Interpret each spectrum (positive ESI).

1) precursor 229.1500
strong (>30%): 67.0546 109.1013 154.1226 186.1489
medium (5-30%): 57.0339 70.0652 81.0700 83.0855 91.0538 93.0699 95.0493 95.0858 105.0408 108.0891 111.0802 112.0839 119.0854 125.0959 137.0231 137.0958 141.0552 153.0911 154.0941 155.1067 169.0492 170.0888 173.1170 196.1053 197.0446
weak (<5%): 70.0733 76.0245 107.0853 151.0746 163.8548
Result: Small ions: 70.0652 C4H8N+. Elutes at 146 s.

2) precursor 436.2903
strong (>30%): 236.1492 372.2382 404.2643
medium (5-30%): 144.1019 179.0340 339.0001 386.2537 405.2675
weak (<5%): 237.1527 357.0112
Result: Losses from the precursor: CH4O to 404.2643. Candidate ion formulas, none certain: C21H42NO8+ (81% of fragment height). Elutes at 148 s.

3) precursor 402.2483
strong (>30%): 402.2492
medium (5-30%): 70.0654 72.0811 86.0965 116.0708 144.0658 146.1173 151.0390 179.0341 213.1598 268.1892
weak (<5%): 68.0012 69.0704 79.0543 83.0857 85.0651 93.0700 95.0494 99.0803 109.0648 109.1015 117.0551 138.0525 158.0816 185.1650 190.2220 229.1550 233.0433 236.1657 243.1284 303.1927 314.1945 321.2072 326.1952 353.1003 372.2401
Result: Losses from the precursor: CH2O to 372.2401. Candidate ion formulas, none certain: C20H36NO7+ (87% of fragment height). Under C20H36NO7+: peaks explained: 372.2401 C19H34NO6+, 326.1952 C17H28NO5+, 321.2072 C19H29O4+, 314.1945 C16H28NO5+, 268.1892 C15H26NO3+, 236.1657 C14H22NO2+, 179.0341 C9H7O4+, 158.0816 C7H12NO3+, 151.0390 C8H7O3+, 117.0551 C5H9O3+, 109.1015 C8H13+, 109.0648 C7H9O+, 99.0803 C6H11O+, 95.0494 C6H7O+, 93.0700 C7H9+, 85.0651 C5H9O+, 83.0857 C6H11+, 79.0543 C6H7+, 69.0704 C5H9+. Elutes at 150 s.

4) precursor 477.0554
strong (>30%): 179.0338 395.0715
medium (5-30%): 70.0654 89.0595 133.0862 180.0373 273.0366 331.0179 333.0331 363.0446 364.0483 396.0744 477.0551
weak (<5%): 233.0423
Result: Small ions: 133.0862 C6H13O3+, 89.0595 C4H9O2+, 70.0654 C4H8N+. Elutes at 151 s.

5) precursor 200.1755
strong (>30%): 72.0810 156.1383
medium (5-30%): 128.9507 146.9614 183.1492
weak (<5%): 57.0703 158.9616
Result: Ion C10H22N3O+, likely [M+NH4]+ of C10H18N2O; structure open. Elutes at 152 s.
Fragment ions: 183.1492 C10H19N2O+ loss of NH3; 156.1383 C9H18NO+ loss of CH4N2; 72.0810 C4H10N+; 57.0703 C4H9+

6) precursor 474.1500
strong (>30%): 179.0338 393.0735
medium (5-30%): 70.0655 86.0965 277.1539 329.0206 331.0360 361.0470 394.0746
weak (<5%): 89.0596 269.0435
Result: Small ions: 86.0965 C5H12N+, 70.0655 C4H8N+. Elutes at 152 s.

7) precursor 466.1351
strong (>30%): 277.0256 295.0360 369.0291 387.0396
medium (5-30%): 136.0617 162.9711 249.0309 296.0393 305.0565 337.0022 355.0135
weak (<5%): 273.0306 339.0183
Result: No annotation. Elutes at 153 s.

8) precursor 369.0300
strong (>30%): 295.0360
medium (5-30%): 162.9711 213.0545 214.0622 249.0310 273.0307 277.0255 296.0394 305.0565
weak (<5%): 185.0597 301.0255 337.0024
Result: Best ion formula, uncertain: C17H15Cl2O5+. Elutes at 153 s.
Fragment ions: 337.0024 C16H11Cl2O4+ loss of CH4O; 305.0565 C16H14ClO4+ loss of CHClO; 301.0255 C16H10ClO4+ loss of CH5ClO; 295.0360 C14H12ClO5+ loss of C3H3Cl; 277.0255 C14H10ClO4+ loss of C3H5ClO; 273.0307 C15H10ClO3+ loss of C2H5ClO2; 249.0310 C13H10ClO3+; 213.0545 C13H9O3+; 185.0597 C12H9O2+; 162.9711 C6H5Cl2O+

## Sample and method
Source given for the study: environmental samples
Mass spectrometer: Q Exactive
Preparation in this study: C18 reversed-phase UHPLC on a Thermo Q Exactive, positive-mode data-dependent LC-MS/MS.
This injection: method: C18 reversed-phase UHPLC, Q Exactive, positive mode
Data set: EMP 500 Metabolomics
Keywords: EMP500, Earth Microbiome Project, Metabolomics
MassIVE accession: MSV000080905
